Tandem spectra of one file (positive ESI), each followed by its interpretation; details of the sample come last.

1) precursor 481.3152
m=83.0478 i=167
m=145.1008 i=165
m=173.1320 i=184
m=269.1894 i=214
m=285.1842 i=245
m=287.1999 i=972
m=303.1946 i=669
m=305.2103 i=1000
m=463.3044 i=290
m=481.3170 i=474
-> Fragments: 463.3044 C27H43O6+, 305.2103 C19H29O3+, 303.1946 C19H27O3+, 287.1999 C19H27O2+, 173.1320 C13H17+, 145.1008 C11H13+. C27H45O7+; most likely C27H44O7 as [M+H]+. No structure assigned. RT = 278 s

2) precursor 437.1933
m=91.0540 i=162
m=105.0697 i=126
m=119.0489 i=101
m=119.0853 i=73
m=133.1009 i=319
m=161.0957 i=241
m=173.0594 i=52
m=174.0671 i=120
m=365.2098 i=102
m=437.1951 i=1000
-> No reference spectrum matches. Formula candidates: C26H29O6+ 0.21. Small ions: 133.1009 C10H13+, 119.0853 C9H11+, 105.0697 C8H9+, 91.0540 C7H7+. Often a marker: 91.0540 (benzyl or tropylium); isomers are possible. RT = 278 s

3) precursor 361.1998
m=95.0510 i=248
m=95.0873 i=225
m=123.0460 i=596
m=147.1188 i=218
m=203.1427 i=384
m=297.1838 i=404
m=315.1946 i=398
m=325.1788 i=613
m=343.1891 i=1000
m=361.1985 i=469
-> Main product ions: 343.1891 C21H27O4+, 325.1788 C21H25O3+, 297.1838 C20H25O2+. C21H29O5+; most likely C21H28O5 as [M+H]+. No structure assigned. RT = 280 s

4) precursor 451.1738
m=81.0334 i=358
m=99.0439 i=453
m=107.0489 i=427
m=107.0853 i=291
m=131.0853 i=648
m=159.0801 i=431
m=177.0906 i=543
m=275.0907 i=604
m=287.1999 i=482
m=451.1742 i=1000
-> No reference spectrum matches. Formula candidates: C26H27O7+ 0.88. Assuming C26H27O7+: peaks explained: 275.0907 C15H15O5+, 177.0906 C11H13O2+, 159.0801 C11H11O+, 131.0853 C10H11+, 107.0489 C7H7O+, 99.0439 C5H7O2+. RT = 282 s

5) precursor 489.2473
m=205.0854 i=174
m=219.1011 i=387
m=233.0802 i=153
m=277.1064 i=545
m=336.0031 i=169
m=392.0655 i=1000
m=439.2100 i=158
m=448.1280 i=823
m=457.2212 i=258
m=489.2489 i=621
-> Ion formula probably C27H37O8+. Another ion of the same compound would help confirm this. RT = 282 s

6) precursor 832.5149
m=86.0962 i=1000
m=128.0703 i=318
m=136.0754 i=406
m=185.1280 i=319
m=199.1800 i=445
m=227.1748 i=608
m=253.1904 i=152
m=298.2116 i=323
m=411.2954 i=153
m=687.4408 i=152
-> Ion formula probably C42H70N7O10+. RT = 282 s

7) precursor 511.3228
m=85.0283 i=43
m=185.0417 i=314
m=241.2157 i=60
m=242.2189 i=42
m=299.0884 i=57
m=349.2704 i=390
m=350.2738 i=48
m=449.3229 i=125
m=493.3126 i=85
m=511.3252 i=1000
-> Fragment formulas: 493.3126 C26H46NaO7+, 449.3229 C25H46NaO5+, 349.2704 C20H38NaO3+, 185.0417 C6H10NaO5+. C26H48NaO8+; most likely C26H48O8 as [M+Na]+. No structure assigned. RT = 283 s

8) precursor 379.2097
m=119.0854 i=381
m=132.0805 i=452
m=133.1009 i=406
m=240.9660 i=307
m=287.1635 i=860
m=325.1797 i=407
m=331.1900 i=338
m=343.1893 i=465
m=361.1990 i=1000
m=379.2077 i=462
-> Ion formula C21H31O6+; adduct and structure open. This scan alone may not settle the call. RT = 283 s

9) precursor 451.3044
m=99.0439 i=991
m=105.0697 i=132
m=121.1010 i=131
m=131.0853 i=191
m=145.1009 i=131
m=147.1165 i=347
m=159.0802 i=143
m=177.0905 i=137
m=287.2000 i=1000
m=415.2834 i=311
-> Assigned ions: 415.2834 C26H39O4+, 287.2000 C19H27O2+, 147.1165 C11H15+, 99.0439 C5H7O2+. Ion formula probably C26H43O6+. RT = 285 s

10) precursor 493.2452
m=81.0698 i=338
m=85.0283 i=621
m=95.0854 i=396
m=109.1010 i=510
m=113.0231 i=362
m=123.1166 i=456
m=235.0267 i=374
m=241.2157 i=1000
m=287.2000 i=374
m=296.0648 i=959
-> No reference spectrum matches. No confident formula. Small ions: 123.1166 C9H15+, 113.0231 C5H5O3+, 109.1010 C8H13+, 95.0854 C7H11+, 85.0283 C4H5O2+, 81.0698 C6H9+. RT = 285 s

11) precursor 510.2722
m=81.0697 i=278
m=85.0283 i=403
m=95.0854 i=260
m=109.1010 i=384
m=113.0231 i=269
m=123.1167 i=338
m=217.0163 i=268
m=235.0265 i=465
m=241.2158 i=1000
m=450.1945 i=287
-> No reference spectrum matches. No confident formula. Small ions: 123.1167 C9H15+, 113.0231 C5H5O3+, 109.1010 C8H13+, 95.0854 C7H11+, 85.0283 C4H5O2+, 81.0697 C6H9+. RT = 286 s

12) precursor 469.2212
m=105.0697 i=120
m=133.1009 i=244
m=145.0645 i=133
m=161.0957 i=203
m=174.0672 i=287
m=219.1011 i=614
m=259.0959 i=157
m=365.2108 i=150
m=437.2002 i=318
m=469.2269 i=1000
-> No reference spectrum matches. No confident formula. Small ions: 133.1009 C10H13+, 105.0697 C8H9+. RT = 287 s

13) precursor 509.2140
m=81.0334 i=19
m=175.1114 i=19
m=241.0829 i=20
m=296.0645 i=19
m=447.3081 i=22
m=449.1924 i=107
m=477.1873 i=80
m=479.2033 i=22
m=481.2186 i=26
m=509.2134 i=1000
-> Ion formula probably C27H34NaO8+. Another ion of the same compound would help confirm this. RT = 287 s

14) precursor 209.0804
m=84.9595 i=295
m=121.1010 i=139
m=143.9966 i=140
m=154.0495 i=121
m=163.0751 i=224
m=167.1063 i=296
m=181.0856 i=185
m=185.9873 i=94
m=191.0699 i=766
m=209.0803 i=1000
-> Main product ions: 191.0699 C11H11O3+, 163.0751 C10H11O2+. C11H13O4+; most likely C11H12O4 as [M+H]+. No structure assigned. RT = 288 s.
Chance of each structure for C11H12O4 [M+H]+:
- 6-Methoxymellein, COc1cc(O)c2c(c1)CC(C)OC2=O: 6%
- Monaschromone, Cc1c(O)cc2c(c1O)C(=O)OC(C)C2: 4%
- 2,4-dihydroxy-3-methyl-6-(2-oxopropyl)benzaldehyde, CC(=O)Cc1cc(O)c(C)c(O)c1C=O: 3%
- not listed: 87%

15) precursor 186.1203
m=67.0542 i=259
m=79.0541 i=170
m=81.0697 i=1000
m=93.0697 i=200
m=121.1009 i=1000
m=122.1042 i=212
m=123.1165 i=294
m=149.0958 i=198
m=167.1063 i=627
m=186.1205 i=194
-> C10H17O3+; most likely C10H16O3 as [M+H]+. No structure assigned. The selected precursor is its M+1 isotope peak. RT = 288 s

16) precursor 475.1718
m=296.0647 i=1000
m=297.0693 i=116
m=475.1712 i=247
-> Ion formula probably C26H28NaO7+. RT = 288 s

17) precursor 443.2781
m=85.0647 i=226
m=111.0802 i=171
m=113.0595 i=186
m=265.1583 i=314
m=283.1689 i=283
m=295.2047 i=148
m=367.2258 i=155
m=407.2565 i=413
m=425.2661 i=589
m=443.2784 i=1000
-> Ion formula C27H39O5+; adduct and structure open. RT = 288 s

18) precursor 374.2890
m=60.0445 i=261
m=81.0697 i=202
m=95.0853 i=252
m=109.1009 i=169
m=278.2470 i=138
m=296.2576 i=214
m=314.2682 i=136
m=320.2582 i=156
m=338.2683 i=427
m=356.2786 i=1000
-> Main product ions: 356.2786 C20H38NO4+, 338.2683 C20H36NO3+, 95.0853 C7H11+, 60.0445 C2H6NO+. Tentatively the lipid Cer 20:1;O4 (C20H39NO5, [M+H]+). RT = 289 s

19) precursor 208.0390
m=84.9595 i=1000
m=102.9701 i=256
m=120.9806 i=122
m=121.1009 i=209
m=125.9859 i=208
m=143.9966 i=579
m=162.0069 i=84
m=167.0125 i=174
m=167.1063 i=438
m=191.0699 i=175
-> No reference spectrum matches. No confident formula. RT = 289 s

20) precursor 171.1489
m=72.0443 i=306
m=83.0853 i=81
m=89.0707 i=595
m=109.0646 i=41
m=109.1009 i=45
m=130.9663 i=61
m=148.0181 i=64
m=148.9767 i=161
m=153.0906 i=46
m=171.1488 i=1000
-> Peaks explained: 109.1009 C8H13+, 89.0707 C3H9N2O+, 83.0853 C6H11+, 72.0443 C3H6NO+. Tentatively 3-Cyclohexyl-1,1-dimethylurea, CN(C)C(=O)NC1CCCCC1 (C9H18N2O, [M+H]+). RT = 290 s.
Chance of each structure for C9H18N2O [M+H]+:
- 3-Cyclohexyl-1,1-dimethylurea, CN(C)C(=O)NC1CCCCC1: 52%
- not listed: 48%

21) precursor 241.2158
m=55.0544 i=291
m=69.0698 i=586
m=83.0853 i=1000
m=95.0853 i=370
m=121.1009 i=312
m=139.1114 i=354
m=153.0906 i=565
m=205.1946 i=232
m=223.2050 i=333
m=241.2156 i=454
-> Assigned ions: 139.1114 C9H15O+, 95.0853 C7H11+, 83.0853 C6H11+, 69.0698 C5H9+. C15H29O2+; most likely C15H28O2 as [M+H]+. No structure assigned. RT = 290 s

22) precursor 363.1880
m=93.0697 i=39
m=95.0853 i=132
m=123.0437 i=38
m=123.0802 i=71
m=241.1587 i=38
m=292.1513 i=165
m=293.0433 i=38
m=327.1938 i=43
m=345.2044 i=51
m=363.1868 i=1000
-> C17H28N2NaO5+; most likely C17H28N2O5 as [M+Na]+. No structure assigned. Class: Carboxylic acids and derivatives. This scan alone may not settle the call. RT = 291 s.
Chance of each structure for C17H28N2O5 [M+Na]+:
- CCCCCCC=CC=C(CCCC(=O)NC(C)C(=O)O)[N+](=O)[O-] (in silico): 11%
- CC(NC(=O)C(N)CC(=O)OC1C2(C)CCC(C2)C1(C)C)C(=O)O: 3%
- not listed: 86%

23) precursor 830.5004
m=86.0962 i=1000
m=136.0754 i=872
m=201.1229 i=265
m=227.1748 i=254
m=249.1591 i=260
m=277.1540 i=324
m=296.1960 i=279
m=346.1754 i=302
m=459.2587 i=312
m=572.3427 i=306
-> Peaks explained: 277.1540 C15H21N2O3+, 136.0754 C8H10NO+, 86.0962 C5H12N+. C42H68N7O10+; most likely C42H67N7O10 as [M+H]+. No structure assigned. RT = 292 s

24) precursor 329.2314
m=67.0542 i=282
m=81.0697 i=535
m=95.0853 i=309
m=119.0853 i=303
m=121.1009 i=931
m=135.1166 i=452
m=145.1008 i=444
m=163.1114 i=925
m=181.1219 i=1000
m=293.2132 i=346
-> C18H33O5+; most likely C18H32O5 as [M+H]+. No structure assigned. This scan alone may not settle the call. RT = 293 s

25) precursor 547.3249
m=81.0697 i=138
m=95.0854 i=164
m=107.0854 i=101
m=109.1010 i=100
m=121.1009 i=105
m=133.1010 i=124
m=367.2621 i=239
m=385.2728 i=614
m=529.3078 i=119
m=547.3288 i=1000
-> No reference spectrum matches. Formula candidates: C31H47O8+ 0.75. Assuming C31H47O8+: peaks explained: 385.2728 C25H37O3+, 367.2621 C25H35O2+, 133.1010 C10H13+, 121.1009 C9H13+, 95.0854 C7H11+, 81.0697 C6H9+. Mass differences fit C6H10O5 to 385.2728, C6H12O6 to 367.2621. RT = 295 s

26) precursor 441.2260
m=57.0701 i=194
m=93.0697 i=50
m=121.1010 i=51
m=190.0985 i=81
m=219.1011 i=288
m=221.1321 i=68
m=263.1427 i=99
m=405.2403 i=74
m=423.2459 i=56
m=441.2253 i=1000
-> Peaks explained: 219.1011 C13H15O3+, 57.0701 C4H9+. Ion formula probably C26H33O6+. RT = 295 s

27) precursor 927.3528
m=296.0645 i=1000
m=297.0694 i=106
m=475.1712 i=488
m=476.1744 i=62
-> Ion formula probably C52H56NaO14+. RT = 296 s

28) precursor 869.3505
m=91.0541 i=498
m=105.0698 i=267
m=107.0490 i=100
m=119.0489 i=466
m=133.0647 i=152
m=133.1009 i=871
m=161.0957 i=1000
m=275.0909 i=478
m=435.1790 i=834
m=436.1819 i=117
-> Fragment formulas: 435.1790 C26H27O6+, 161.0957 C11H13O+, 133.1009 C10H13+. Ion formula probably C52H53O12+. RT = 296 s

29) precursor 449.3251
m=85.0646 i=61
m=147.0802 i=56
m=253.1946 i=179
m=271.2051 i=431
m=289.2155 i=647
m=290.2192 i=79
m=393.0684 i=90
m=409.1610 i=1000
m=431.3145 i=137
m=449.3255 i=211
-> Fragments: 431.3145 C27H43O4+, 289.2155 C19H29O2+, 271.2051 C19H27O+, 147.0802 C10H11O+, 85.0646 C5H9O+. C27H45O5+; most likely C27H44O5 as [M+H]+. No structure assigned. RT = 296 s.
Chance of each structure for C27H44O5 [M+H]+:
- CC1C2C(CC3C4CCC5CC(O)CC(O)C5(C)C4CCC32C)OC12CCC(C)(O)CO2: 9%
- Paniculogenin, CC1COC2(OC3CC4C5CC(O)C6CC(O)CCC6(C)C5CCC4(C)C3C2C)C(O)C1: 8%
- Asperagenin, CC1C2C(CC3C4CC(O)C5CC(O)CCC5(C)C4CCC32C)OC12CCC(C)(O)CO2: 6%
- not listed: 77%

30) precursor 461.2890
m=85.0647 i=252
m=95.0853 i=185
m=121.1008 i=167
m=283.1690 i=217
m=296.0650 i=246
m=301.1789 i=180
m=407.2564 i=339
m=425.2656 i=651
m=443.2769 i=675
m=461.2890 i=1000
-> Peaks explained: 443.2769 C27H39O5+, 407.2564 C27H35O3+. C27H41O6+; most likely C27H40O6 as [M+H]+. No structure assigned. RT = 297 s

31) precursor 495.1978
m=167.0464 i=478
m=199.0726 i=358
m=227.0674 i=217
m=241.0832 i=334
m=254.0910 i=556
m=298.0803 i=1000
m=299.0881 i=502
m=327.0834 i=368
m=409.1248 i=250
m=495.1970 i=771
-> Ion formula probably C26H32NaO8+. Another ion of the same compound would help confirm this. RT = 298 s

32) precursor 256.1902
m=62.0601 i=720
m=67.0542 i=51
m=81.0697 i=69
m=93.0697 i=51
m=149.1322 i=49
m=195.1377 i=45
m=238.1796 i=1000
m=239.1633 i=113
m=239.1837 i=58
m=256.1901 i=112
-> Main product ions: 239.1633 C14H23O3+, 238.1796 C14H24NO2+, 62.0601 C2H8NO+. Tentatively the lipid NAE 12:2;O (C14H25NO3, [M+H]+). RT = 299 s

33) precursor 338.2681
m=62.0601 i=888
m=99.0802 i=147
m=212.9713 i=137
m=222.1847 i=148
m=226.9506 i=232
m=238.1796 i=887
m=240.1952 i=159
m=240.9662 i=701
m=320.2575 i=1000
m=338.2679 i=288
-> Fragment formulas: 320.2575 C20H34NO2+, 238.1796 C14H24NO2+, 62.0601 C2H8NO+. Probably NAE 18:3;O, C20H35NO3, as [M+H]+. RT = 299 s

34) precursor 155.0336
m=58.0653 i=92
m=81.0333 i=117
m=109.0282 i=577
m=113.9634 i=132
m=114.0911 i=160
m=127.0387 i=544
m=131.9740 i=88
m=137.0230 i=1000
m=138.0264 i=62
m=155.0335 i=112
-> Peaks explained: 137.0230 C7H5O3+, 127.0387 C6H7O3+, 109.0282 C6H5O2+, 81.0333 C5H5O+. C7H7O4+; most likely C7H6O4 as [M+H]+. No structure assigned. RT = 300 s

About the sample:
Organism listed for the study: Alternaria
MS platform: Q Exactive
Preparation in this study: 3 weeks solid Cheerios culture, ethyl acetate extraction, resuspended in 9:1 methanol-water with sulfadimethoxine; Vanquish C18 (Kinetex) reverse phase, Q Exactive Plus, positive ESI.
This injection: method: C18 reverse phase, positive ESI, Q Exactive; extract: ethyl acetate
Data set: Chemical and Genetic Fungal Diversity
Repository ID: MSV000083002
